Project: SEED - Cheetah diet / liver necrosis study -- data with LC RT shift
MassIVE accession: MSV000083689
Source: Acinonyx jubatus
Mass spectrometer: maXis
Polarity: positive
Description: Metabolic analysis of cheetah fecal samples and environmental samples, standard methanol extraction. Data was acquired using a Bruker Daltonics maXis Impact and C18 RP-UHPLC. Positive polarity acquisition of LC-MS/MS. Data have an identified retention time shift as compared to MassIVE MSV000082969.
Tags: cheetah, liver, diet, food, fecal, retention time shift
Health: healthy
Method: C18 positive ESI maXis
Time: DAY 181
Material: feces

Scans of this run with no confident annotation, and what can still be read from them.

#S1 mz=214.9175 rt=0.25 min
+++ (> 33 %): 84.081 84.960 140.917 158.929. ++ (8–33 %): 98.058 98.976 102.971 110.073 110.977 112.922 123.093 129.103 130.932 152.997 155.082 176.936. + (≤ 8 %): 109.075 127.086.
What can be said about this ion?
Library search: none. No formula scored well. Mass differences fit C2H2O3 to 140.917.

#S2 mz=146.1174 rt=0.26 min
+++ (> 33 %): 87.044 [C4H7O2+] 146.117 [C7H16NO2+ (precursor)]. ++ (8–33 %): 84.081 [C5H10N+] 84.959 86.097 [C5H12N+] 144.103. + (≤ 8 %): 70.065 72.081 [C4H10N+] 84.043 [C4H6NO+] 87.100 88.048 103.055.
What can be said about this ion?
Ion formula C7H16NO2+; adduct and structure open. A better scan would help confirm this.

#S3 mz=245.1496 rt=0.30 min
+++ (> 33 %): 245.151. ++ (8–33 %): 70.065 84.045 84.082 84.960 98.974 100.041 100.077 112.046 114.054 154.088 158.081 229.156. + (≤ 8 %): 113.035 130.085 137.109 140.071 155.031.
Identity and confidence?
Ion formula C11H21N2O4+; adduct and structure open. A better scan would help confirm this.

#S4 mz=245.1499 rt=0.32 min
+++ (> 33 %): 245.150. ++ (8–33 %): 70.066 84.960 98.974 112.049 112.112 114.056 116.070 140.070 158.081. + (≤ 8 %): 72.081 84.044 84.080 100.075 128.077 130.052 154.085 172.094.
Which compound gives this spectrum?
Ion formula C11H21N2O4+; adduct and structure open.

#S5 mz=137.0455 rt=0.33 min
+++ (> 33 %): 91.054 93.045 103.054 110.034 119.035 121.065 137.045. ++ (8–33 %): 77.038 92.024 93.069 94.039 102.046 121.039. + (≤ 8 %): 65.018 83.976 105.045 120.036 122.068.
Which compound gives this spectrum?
[M+H]+ of C5H4N4O, probably Hypoxanthine, Oc1ncnc2nc[nH]c12.

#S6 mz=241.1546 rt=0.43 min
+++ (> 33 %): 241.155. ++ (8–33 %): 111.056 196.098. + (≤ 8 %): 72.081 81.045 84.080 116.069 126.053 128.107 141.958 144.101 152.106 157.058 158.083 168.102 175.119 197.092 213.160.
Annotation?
Ion formula probably C12H21N2O3+.

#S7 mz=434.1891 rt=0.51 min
+++ (> 33 %): 169.097 [C8H13N2O2+] 434.190 [C17H32N5O4S2+ (precursor)]. ++ (8–33 %): 127.087 [C6H11N2O+] 137.044 173.090 201.070 323.157 [C12H27N4O2S2+] 374.169 392.180 416.175. + (≤ 8 %): 159.058 [C6H11N2OS+] 231.135 235.058 246.129 257.196 [C12H25N4O2+] 289.171 306.126 [C15H20N3O2S+] 394.173.
What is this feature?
Ion C17H32N5O4S2+, likely [M+H]+ of C17H31N5O4S2; structure open. A better scan would help confirm this.

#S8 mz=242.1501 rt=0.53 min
+++ (> 33 %): 111.055 [C5H7N2O+]. ++ (8–33 %): 70.065 [C4H8N+] 83.058 84.081 [C5H10N+] 86.096 [C5H12N+] 97.969 116.070 [C5H10NO2+] 141.960 157.059 179.117. + (≤ 8 %): 95.061 110.073 112.086 [C5H10N3+] 116.966 120.079 123.043 175.119 224.129.
Best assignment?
Tentatively leuhistin, CC(C)CC(N)C(O)(Cc1c[nH]cn1)C(=O)O (C11H19N3O3, [M+H]+).
Candidates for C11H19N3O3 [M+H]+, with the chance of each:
  leuhistin, CC(C)CC(N)C(O)(Cc1c[nH]cn1)C(=O)O, p=57%
  none of these, p=43%
